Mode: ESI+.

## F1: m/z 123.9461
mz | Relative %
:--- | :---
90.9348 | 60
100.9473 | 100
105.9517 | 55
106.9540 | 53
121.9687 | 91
Reads as inorganic or metal-containing ion. Estimated probability 0.65. Retention time: 622 s.

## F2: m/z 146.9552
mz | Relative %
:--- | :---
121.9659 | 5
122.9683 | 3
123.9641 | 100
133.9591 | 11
Reads as inorganic or metal-containing ion. Estimated probability 0.80. Retention time: 625 s.

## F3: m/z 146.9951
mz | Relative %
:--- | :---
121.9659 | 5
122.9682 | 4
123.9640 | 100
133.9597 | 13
Reads as inorganic or metal-containing ion. Estimated probability 0.80. Retention time: 625 s.

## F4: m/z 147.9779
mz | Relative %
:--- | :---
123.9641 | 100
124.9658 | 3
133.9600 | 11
Reads as inorganic or metal-containing ion. Estimated probability 0.80. Retention time: 627 s.

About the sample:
Organism or sample type: Homo sapiens
Acquired on: maXis impact HD
Method: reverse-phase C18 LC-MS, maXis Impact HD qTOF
Extract: 90% ethanol-water
Material: stool (fecal swab)
Study: American Gut Phase 1 - Metabolomics
